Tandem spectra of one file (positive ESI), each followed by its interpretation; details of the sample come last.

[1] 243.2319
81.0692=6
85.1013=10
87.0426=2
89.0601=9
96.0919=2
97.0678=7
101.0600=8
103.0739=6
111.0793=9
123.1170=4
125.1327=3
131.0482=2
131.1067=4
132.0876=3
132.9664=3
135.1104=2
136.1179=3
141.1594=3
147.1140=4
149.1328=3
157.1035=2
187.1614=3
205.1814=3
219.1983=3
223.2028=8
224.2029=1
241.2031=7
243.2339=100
Small ions: 131.1067 C7H15O2+, 125.1327 C9H17+, 101.0600 C5H9O2+, 89.0601 C4H9O2+, 85.1013 C6H13+. tR 561 s.

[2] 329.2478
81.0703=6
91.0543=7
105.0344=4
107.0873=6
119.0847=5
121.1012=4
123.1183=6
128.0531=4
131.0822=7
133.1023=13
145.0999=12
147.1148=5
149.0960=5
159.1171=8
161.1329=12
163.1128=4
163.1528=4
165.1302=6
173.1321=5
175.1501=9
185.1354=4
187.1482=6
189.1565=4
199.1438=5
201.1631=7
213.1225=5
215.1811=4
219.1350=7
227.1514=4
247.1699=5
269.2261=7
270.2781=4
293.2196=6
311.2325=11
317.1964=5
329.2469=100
The ion is C22H33O2+. tR 562 s.

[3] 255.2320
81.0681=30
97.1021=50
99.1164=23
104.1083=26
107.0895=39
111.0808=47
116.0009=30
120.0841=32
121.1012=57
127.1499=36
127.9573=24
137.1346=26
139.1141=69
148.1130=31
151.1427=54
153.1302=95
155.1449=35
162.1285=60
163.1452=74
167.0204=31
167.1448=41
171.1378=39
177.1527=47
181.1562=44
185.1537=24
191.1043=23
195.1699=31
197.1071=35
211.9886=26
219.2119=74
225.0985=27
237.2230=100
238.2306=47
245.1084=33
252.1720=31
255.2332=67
The ion is C16H31O2+. tR 557 s.

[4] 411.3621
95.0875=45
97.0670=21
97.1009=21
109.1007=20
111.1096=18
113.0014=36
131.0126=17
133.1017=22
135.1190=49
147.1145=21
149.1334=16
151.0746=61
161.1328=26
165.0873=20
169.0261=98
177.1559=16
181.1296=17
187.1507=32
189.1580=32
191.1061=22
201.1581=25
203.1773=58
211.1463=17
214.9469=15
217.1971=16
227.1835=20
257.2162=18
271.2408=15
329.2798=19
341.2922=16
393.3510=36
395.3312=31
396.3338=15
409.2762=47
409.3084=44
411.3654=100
Neutral losses: H2O to 393.3510. Small ions: 161.1328 C12H17+, 133.1017 C10H13+, 109.1007 C8H13+, 97.1009 C7H13+. tR 556 s.

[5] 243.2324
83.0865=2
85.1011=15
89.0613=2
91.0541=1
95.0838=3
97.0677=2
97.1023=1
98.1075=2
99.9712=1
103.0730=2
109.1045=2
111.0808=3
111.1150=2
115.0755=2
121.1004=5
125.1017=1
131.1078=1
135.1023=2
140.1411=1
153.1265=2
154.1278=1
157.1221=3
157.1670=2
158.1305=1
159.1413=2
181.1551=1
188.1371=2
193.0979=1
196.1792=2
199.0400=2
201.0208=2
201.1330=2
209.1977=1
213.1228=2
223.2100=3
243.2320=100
Ion formula probably C15H31O2+. tR 562 s.

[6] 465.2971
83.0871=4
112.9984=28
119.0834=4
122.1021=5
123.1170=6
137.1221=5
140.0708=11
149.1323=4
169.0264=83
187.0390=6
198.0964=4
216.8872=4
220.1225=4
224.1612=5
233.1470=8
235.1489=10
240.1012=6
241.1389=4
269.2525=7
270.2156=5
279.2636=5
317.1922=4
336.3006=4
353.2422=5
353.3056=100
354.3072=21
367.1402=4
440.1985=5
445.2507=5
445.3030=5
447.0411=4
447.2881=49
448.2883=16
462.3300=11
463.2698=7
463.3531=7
Small ions: 140.0708 C7H10NO2+, 123.1170 C9H15+. tR 558 s.

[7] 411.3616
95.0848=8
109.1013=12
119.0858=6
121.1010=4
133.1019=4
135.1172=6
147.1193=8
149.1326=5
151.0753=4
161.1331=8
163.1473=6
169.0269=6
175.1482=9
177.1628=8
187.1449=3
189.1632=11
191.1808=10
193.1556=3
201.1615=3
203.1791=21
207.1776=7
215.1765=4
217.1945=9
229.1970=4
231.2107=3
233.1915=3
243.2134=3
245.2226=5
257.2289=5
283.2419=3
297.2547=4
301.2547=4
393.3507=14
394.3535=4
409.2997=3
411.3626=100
C29H47O+; most likely C29H46O as [M+H]+. No structure assigned. tR 565 s.
Annotated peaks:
95.0848 = C7H11+
109.1013 = C8H13+
119.0858 = C9H11+
121.1010 = C9H13+
133.1019 = C10H13+
135.1172 = C10H15+
149.1326 = C11H17+
161.1331 = C12H17+
163.1473 = C12H19+
175.1482 = C13H19+
189.1632 = C14H21+
203.1791 = C15H23+
217.1945 = C16H25+
231.2107 = C17H27+
283.2419 = C21H31+
393.3507 = C29H45+ loss of H2O
411.3626 = C29H47O+ precursor
Chance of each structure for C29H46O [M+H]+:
29% CC1(C)CCC2CCC3(C)C(=CCC4C5(C)CCC(=O)C(C)(C)C5CCC43C)C2C1
3% CC1CCC2(C)CCC3(C)C(=CCC4C5(C)CCC(=O)C(C)C5CCC43C)C2C1C
68% not listed

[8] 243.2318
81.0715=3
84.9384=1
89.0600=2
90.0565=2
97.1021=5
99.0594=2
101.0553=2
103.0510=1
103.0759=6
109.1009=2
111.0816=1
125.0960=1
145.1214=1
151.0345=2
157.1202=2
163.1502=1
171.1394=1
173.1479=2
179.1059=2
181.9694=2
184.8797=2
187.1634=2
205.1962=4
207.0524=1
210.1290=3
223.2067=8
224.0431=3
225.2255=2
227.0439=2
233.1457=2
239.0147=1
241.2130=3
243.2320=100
C15H31O2+; most likely C15H30O2 as [M+H]+. No structure assigned. tR 558 s.

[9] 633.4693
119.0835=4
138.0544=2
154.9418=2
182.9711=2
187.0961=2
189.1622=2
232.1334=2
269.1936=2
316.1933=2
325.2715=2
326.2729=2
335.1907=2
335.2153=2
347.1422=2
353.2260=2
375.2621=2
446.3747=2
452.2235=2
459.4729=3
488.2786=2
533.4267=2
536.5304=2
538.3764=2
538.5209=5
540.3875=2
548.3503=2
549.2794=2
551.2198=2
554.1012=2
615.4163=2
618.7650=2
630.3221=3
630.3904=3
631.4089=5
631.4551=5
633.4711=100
Ion formula probably C36H66NaO7+. A better scan would help confirm this. tR 557 s.

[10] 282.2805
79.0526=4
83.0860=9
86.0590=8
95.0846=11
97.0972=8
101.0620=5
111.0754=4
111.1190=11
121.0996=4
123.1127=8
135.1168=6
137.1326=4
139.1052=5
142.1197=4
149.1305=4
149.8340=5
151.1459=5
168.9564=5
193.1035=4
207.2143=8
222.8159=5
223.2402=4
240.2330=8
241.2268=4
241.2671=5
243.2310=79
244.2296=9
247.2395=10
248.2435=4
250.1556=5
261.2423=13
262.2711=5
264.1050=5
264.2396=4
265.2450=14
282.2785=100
Neutral losses: C3H6 to 240.2330. Small ions: 83.0860 C6H11+. tR 563 s.

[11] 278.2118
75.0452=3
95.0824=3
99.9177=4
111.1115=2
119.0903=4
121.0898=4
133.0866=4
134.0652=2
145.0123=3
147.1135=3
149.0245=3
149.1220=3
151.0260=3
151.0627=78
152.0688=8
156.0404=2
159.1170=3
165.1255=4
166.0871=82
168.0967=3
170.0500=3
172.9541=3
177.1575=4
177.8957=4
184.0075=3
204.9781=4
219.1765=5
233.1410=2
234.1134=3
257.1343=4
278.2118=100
Tentatively 2-Ethylhexyl 4-(dimethylamino)benzoate, CCCCC(CC)COC(=O)c1ccc(N(C)C)cc1 or a related isomer (C17H27NO2, [M+H]+). Likely class: Benzene and substituted derivatives. A better scan would help confirm this. tR 557 s.
Annotated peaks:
151.0627 = C8H9NO2+•
166.0871 = C9H12NO2+
278.2118 = C17H28NO2+ precursor
Chance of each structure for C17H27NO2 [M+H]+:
35% 2-Ethylhexyl 4-(dimethylamino)benzoate, CCCCC(CC)COC(=O)c1ccc(N(C)C)cc1
11% Terbucarb, CNC(=O)Oc1c(C(C)(C)C)cc(C)cc1C(C)(C)C
54% not listed

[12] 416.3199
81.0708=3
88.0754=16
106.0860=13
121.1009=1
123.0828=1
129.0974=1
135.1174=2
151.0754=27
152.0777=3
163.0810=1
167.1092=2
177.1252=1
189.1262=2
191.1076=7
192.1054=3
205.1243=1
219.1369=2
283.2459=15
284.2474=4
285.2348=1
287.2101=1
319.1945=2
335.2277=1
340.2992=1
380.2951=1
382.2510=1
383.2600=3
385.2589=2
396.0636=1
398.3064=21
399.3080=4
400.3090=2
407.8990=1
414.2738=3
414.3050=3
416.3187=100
Small ions: 135.1174 C10H15+, 121.1009 C9H13+, 106.0860 C4H12NO2+, 88.0754 C4H10NO+. tR 562 s.

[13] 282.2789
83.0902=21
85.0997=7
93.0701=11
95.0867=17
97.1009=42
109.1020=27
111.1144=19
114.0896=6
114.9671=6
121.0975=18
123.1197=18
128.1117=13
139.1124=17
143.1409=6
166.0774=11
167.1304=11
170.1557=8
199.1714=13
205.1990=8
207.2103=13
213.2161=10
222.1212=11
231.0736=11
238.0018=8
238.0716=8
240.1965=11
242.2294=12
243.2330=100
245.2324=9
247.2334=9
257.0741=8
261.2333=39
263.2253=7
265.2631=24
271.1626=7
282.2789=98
Ion formula probably C18H36NO+. Much of the strong signal is not assigned to this ion. tR 564 s.

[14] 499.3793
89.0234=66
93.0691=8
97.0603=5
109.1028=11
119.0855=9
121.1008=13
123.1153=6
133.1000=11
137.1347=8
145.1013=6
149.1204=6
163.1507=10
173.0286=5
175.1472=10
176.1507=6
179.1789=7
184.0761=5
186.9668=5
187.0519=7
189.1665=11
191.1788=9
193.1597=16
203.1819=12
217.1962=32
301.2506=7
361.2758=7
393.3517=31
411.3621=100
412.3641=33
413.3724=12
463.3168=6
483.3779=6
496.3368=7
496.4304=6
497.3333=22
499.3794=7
Ion formula probably C32H51O4+. A better scan would help confirm this. tR 565 s.
Annotated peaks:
89.0234 = C3H5O3+
93.0691 = C7H9+
119.0855 = C9H11+
121.1008 = C9H13+
145.1013 = C11H13+
175.1472 = C13H19+
179.1789 = C13H23+
191.1788 = C14H23+
393.3517 = C29H45+
411.3621 = C29H47O+ loss of C3H4O3
499.3794 = C32H51O4+ precursor

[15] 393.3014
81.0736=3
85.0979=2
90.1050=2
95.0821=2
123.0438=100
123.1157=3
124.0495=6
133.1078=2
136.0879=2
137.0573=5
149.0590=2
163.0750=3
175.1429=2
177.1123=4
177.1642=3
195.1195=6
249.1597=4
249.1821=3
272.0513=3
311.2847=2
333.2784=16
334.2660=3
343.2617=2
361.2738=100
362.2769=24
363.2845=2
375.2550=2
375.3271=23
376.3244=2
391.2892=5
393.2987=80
C24H41O4+; most likely C24H40O4 as [M+H]+. No structure assigned. A better scan would help confirm this. tR 564 s.
Annotated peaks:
123.0438 = C7H7O2+
333.2784 = C22H37O2+ loss of C2H4O2
361.2738 = C23H37O3+ loss of CH4O
393.2987 = C24H41O4+ precursor

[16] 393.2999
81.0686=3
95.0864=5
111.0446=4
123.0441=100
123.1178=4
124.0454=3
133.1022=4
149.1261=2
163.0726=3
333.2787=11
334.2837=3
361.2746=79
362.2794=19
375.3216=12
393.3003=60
C24H41O4+; most likely C24H40O4 as [M+H]+. No structure assigned. A better scan would help confirm this. tR 565 s.
Annotated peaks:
95.0864 = C7H11+
111.0446 = C6H7O2+
123.0441 = C7H7O2+
333.2787 = C22H37O2+ loss of C2H4O2
361.2746 = C23H37O3+ loss of CH4O
393.3003 = C24H41O4+ precursor

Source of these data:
Organism: Mus musculus
Instrument: maXis
Material: cecum
Treatment: poly I:C, no Streptococcus
Data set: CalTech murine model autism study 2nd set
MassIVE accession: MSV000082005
